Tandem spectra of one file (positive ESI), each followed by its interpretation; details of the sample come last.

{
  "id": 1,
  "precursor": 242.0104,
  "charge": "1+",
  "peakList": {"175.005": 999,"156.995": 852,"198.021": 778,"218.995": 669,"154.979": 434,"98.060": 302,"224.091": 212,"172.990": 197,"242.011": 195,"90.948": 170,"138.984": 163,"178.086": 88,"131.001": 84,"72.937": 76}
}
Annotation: Reads as iron adduct ion (FeC8H12NO4+). Observed at 2.6 min.

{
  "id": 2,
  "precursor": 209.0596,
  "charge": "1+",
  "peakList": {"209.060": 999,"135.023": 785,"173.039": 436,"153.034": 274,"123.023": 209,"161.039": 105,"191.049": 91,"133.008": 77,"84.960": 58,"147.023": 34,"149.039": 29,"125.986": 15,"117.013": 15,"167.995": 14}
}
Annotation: Ion formula probably C14H9O2+. A better scan would help confirm this. Observed at 2.6 min.

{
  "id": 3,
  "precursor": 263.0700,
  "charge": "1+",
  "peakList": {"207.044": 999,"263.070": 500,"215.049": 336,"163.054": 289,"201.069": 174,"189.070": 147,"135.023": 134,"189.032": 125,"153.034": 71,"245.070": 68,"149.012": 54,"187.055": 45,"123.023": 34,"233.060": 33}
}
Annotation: Precursor loses C2H2O3 to 189.070. Low-mass fragments fit 163.054 C13H7+. Formula candidates: C17H11O3+ 0.22. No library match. Observed at 2.6 min.

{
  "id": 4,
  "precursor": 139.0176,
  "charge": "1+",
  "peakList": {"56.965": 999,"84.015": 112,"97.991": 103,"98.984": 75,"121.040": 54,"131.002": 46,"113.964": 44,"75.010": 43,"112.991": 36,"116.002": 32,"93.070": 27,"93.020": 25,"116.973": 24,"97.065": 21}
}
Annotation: Reads as calcium adduct ion (CaC4H7N2O+). Observed at 2.6 min.

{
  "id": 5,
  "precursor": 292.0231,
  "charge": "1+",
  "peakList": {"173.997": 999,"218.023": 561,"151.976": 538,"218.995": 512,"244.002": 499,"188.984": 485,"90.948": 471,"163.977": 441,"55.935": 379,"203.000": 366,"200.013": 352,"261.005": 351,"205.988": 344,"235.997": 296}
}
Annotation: Reads as iron adduct ion (FeC9H16O7+). Observed at 2.6 min.

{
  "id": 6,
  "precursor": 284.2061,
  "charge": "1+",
  "peakList": {"89.060": [999, "C4H9O2+"],"133.086": [794, "C6H13O3+"],"263.071": 462,"239.149": [383, "C10H23O6+ (C2H7N lost)"],"207.044": 197,"218.995": 164,"177.112": 144,"198.022": 127,"264.075": 112,"242.011": 98,"151.097": [90, "C6H15O4+"],"155.030": 80,"175.005": 72,"209.040": 72}
}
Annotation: Likely formula C12H26O6 ([M+NH4]+, ion C12H30NO6+). A better scan would help confirm this. Observed at 2.6 min.
Candidates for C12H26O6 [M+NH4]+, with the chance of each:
- 3,6,9,12,15-Pentaoxaheptadecan-1-ol, CCOCCOCCOCCOCCOCCO, p=0.49
- something else, p=0.51

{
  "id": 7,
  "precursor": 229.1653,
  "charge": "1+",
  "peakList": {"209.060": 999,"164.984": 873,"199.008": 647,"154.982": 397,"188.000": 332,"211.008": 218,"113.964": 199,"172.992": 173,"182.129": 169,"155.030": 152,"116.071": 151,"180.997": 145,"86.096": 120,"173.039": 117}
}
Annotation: Ion formula probably C10H21N4O2+. This spectrum alone may not be enough to confirm it. Much of the strong signal is not assigned to this ion. Observed at 2.7 min.

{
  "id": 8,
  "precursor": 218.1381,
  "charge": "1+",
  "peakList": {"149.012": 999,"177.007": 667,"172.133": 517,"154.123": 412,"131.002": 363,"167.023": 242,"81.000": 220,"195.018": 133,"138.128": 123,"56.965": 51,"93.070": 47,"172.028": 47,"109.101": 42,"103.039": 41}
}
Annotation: Ion formula probably C10H20NO4+. Much of the strong signal is not assigned to this ion. Observed at 2.7 min.

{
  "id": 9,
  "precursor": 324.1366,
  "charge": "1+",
  "peakList": {"106.065": [999, "C7H8N+ (piece *C(N)c1ccccc1)"],"174.058": [730, "C7H12NO2S+ (piece *CC1NC(C(=O)O)C(C)(C)S1)"],"307.111": [640, "C15H19N2O3S+ (NH3 lost)"],"175.087": [639, "C10H11N2O+"],"189.069": [474, "C7H13N2O2S+ (piece *NCC1NC(C(=O)O)C(C)(C)S1)"],"160.043": [453, "C6H10NO2S+ (piece *C1NC(C(=O)O)C(C)(C)S1)"],"147.092": [367, "C9H11N2+"],"279.116": [344, "C14H19N2O2S+ (CH3NO lost)"],"151.087": [307, "C8H11N2O+ (piece *NC(=O)C(N)c1ccccc1)"],"324.138": [277, "C15H22N3O3S+ precursor"],"261.105": [213, "C14H17N2OS+ (CH5NO2 lost)"],"191.085": [212, "C7H15N2O2S+ (piece *NCC1NC(C(=O)O)C(C)(C)S1)"],"128.053": [202, "C6H10NS+"],"262.089": [142, "C14H16NO2S+ (CH6N2O lost)"]}
}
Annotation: [M+H]+ of C15H21N3O3S, probably CC1(C)SC(CNC(=O)C(N)c2ccccc2)NC1C(=O)O. Likely class: Carboxylic acids and derivatives. Observed at 2.7 min.
Candidates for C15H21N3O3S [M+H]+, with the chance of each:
- CC1(C)SC(CNC(=O)C(N)c2ccccc2)NC1C(=O)O, p=0.71
- something else, p=0.29

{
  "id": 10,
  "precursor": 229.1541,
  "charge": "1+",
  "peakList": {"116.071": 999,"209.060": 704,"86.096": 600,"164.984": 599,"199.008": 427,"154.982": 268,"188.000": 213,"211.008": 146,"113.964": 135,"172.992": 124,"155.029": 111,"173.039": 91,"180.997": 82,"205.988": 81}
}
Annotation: Likely formula C11H20N2O3 ([M+H]+, ion C11H21N2O3+). Much of the strong signal is not assigned to this ion. Observed at 2.6 min.

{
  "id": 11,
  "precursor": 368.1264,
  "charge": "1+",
  "peakList": {"106.065": [999, "C7H8N+"],"174.058": [610, "C7H12NO2S+"],"175.087": [555, "C10H11N2O+"],"160.043": [503, "C6H10NO2S+"],"189.069": 462,"307.111": [461, "C15H19N2O3S+ (CH3NO2 lost)"],"147.092": [308, "C9H11N2+"],"279.116": [258, "C14H19N2O2S+ (C2H3NO3 lost)"],"261.105": [189, "C14H17N2OS+"],"151.087": [184, "C8H11N2O+"],"191.085": 160,"128.053": [158, "C6H10NS+"],"134.060": [148, "C8H8NO+"],"262.089": [131, "C14H16NO2S+"]}
}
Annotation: [M+H]+ of C16H21N3O5S; a weak lead is CC1(C)SC(C(NC(=O)C(N)c2ccccc2)C(=O)O)NC1C(=O)O or something close to it. Likely class: Carboxylic acids and derivatives. Observed at 2.7 min.
Candidates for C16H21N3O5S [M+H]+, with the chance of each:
- CC1(C)SC(C(NC(=O)C(N)c2ccccc2)C(=O)O)NC1C(=O)O, p=0.60
- something else, p=0.40

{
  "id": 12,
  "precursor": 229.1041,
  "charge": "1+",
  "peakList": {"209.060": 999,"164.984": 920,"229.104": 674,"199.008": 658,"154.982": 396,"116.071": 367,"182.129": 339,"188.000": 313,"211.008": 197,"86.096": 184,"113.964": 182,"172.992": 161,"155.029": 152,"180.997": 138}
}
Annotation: Low-mass fragments fit 86.096 C5H12N+. No confident formula. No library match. Observed at 2.7 min.

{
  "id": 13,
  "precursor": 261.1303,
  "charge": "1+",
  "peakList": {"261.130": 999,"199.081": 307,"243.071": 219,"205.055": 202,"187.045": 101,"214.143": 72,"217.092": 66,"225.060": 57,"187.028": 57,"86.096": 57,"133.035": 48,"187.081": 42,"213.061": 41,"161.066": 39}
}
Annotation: Low-mass fragments fit 86.096 C5H12N+. No confident formula. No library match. Observed at 2.6 min.

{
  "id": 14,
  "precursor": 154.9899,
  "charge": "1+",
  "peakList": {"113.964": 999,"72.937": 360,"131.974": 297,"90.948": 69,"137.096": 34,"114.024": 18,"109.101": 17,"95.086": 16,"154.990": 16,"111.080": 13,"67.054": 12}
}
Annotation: Reads as inorganic or metal-containing ion. Observed at 2.7 min.

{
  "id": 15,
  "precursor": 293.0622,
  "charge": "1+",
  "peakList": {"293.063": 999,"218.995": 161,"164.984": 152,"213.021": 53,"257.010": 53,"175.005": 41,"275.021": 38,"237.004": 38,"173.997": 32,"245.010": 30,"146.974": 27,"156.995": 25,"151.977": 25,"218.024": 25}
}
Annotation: The ion is C12H14NaO7+. This ion alone may not settle the call. Observed at 2.6 min.

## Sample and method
Organism: Pan troglodytes
Acquired on: Q Exactive
Method: LC-MS/MS, Q Exactive, DDA
Extract: 50% methanol
Material: feces
Data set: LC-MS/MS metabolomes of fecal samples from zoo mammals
